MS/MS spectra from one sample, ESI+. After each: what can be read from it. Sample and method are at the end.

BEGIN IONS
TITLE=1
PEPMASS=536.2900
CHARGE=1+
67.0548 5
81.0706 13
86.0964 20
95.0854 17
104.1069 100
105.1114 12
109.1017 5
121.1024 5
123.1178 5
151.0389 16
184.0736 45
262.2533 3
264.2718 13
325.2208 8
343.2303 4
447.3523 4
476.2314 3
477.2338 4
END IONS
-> Fragments with one fitting formula: 104.1069 C5H14NO+, 95.0854 C7H11+, 86.0964 C5H12N+, 81.0706 C6H9+, 67.0548 C5H7+. No confident formula. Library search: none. RT 306 s.

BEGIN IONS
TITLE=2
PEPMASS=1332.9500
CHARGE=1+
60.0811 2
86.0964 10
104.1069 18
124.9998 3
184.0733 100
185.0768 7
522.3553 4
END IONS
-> Fragments with one fitting formula: 104.1069 C5H14NO+, 86.0964 C5H12N+. No confident formula. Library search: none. RT 311 s.

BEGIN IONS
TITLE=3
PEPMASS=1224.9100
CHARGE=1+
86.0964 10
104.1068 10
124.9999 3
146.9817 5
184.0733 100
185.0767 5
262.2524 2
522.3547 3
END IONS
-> Fragments with one fitting formula: 104.1068 C5H14NO+, 86.0964 C5H12N+. No confident formula. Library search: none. RT 313 s.

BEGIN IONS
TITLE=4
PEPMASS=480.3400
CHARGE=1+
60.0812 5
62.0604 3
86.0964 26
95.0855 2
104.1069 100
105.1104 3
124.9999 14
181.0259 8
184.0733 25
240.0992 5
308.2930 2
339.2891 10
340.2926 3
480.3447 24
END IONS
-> Fragments with one fitting formula: 104.1069 C5H14NO+, 86.0964 C5H12N+. No confident formula. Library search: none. RT 313 s.

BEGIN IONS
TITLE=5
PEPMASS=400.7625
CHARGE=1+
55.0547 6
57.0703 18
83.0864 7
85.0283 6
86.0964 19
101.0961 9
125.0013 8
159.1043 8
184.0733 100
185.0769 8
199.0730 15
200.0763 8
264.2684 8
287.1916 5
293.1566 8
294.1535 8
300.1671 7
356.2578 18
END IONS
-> Fragments with one fitting formula: 86.0964 C5H12N+, 85.0283 C4H5O2+, 83.0864 C6H11+, 57.0703 C4H9+, 55.0547 C4H7+. No confident formula. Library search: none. RT 313 s.

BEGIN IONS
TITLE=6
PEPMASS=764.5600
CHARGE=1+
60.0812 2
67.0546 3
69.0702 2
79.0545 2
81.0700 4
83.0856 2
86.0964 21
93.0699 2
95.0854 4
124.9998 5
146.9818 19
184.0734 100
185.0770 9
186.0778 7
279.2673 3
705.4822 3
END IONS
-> Tentative composition C42H80NNaO7P+. RT 314 s.
Annotated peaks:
86.0964: C5H12N+
146.9818: C2H5NaO4P+

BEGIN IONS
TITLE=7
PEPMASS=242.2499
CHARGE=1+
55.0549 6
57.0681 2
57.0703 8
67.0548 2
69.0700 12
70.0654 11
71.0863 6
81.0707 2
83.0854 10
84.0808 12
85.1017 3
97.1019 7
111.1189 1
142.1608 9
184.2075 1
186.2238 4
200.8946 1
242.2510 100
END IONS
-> Fragments with one fitting formula: 97.1019 C7H13+, 85.1017 C6H13+, 84.0808 C5H10N+, 71.0863 C5H11+, 70.0654 C4H8N+, 69.0700 C5H9+, 57.0703 C4H9+, 55.0549 C4H7+. No confident formula. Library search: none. RT 341 s.

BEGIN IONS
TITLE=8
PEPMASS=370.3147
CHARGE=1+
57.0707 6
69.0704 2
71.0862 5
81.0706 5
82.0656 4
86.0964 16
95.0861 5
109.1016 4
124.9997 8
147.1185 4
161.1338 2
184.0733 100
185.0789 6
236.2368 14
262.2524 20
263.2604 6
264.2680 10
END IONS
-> Fragments with one fitting formula: 95.0861 C7H11+, 86.0964 C5H12N+, 71.0862 C5H11+, 57.0707 C4H9+. No confident formula. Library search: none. RT 343 s.

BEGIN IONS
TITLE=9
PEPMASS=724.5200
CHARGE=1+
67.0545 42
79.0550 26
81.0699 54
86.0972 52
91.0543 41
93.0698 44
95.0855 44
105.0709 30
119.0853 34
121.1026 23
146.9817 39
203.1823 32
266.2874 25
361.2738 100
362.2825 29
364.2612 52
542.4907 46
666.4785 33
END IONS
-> Fragments with one fitting formula: 119.0853 C9H11+, 95.0855 C7H11+, 93.0698 C7H9+, 91.0543 C7H7+, 86.0972 C5H12N+, 81.0699 C6H9+, 79.0550 C6H7+, 67.0545 C5H7+. No confident formula. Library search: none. RT 354 s.

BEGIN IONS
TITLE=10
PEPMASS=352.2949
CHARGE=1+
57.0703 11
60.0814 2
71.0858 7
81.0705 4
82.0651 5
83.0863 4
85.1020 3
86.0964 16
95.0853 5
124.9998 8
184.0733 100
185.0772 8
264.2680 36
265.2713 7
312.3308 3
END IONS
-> Fragments with one fitting formula: 95.0853 C7H11+, 86.0964 C5H12N+, 71.0858 C5H11+, 57.0703 C4H9+. No confident formula. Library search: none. RT 363 s.

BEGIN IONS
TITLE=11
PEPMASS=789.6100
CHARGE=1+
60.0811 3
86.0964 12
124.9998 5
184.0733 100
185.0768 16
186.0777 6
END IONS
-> Tentative composition C43H86N2O8P+. This ion alone may not settle the call. RT 397 s.
Annotated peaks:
86.0964: C5H12N+
124.9998: C2H6O4P+
184.0733: C5H15NO4P+

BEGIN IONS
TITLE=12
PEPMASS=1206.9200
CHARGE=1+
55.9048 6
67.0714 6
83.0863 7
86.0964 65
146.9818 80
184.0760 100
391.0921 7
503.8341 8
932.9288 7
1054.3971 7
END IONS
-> Fragments with one fitting formula: 86.0964 C5H12N+, 83.0863 C6H11+. No confident formula. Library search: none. RT 415 s.

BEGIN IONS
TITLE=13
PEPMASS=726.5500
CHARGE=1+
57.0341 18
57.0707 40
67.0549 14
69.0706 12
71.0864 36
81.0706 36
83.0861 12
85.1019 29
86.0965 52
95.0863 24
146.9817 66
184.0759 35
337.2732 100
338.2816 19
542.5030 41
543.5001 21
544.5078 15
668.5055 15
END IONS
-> Fragments with one fitting formula: 95.0863 C7H11+, 86.0965 C5H12N+, 85.1019 C6H13+, 83.0861 C6H11+, 81.0706 C6H9+, 71.0864 C5H11+, 69.0706 C5H9+, 67.0549 C5H7+, 57.0707 C4H9+, 57.0341 C3H5O+. No confident formula. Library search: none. RT 439 s.

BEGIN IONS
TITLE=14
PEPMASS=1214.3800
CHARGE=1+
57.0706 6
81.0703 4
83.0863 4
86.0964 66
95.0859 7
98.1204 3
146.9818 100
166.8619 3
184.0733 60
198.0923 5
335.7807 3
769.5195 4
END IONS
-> Fragments with one fitting formula: 95.0859 C7H11+, 86.0964 C5H12N+, 57.0706 C4H9+. No confident formula. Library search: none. RT 440 s.

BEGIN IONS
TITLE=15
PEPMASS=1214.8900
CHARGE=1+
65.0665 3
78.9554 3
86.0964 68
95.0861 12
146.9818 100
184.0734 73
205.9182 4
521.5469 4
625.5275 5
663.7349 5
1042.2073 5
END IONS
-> Fragments with one fitting formula: 95.0861 C7H11+, 86.0964 C5H12N+. No confident formula. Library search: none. RT 446 s.

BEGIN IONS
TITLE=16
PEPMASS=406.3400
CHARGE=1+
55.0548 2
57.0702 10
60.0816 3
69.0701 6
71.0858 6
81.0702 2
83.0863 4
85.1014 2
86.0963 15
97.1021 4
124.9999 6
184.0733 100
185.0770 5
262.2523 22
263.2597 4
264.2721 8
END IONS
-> Fragments with one fitting formula: 86.0963 C5H12N+, 71.0858 C5H11+, 69.0701 C5H9+, 57.0702 C4H9+. No confident formula. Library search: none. RT 453 s.

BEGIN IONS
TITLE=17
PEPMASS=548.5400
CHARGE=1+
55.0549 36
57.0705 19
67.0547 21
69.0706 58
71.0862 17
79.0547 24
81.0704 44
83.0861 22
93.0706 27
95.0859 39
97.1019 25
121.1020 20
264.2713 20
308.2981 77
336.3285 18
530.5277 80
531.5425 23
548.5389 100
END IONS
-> Neutral losses: H2O to 530.5277. Fragments with one fitting formula: 121.1020 C9H13+, 97.1019 C7H13+, 95.0859 C7H11+, 93.0706 C7H9+, 83.0861 C6H11+, 81.0704 C6H9+, 79.0547 C6H7+, 71.0862 C5H11+, 69.0706 C5H9+, 67.0547 C5H7+, 57.0705 C4H9+, 55.0549 C4H7+. No confident formula. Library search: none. RT 453 s.

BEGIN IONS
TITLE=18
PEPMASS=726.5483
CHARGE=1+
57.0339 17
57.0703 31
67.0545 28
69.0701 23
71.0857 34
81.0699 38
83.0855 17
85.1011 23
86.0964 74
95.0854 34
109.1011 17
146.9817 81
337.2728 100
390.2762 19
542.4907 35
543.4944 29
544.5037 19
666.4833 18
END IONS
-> Fragments with one fitting formula: 109.1011 C8H13+, 95.0854 C7H11+, 86.0964 C5H12N+, 85.1011 C6H13+, 83.0855 C6H11+, 81.0699 C6H9+, 71.0857 C5H11+, 69.0701 C5H9+, 67.0545 C5H7+, 57.0703 C4H9+, 57.0339 C3H5O+. No confident formula. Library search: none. RT 460 s.

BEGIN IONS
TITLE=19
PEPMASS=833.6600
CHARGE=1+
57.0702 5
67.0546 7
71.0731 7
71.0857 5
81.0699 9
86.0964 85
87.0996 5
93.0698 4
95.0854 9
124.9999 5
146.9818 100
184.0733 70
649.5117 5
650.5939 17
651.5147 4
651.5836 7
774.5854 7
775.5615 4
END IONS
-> Fragments with one fitting formula: 95.0854 C7H11+, 86.0964 C5H12N+, 81.0699 C6H9+, 67.0546 C5H7+, 57.0702 C4H9+. No confident formula. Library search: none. RT 461 s.

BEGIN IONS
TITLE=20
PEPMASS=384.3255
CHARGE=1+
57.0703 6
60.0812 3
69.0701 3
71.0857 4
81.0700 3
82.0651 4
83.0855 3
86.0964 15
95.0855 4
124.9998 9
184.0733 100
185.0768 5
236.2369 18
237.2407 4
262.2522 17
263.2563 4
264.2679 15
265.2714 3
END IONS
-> Fragments with one fitting formula: 86.0964 C5H12N+, 57.0703 C4H9+. No confident formula. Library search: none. RT 462 s.

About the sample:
Organism or sample type: Homo sapiens
MS platform: Q Exactive
Preparation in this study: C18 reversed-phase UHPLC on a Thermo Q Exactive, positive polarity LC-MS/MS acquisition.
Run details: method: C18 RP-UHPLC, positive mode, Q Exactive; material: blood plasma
Dataset: ONR HumanStudy
Accession: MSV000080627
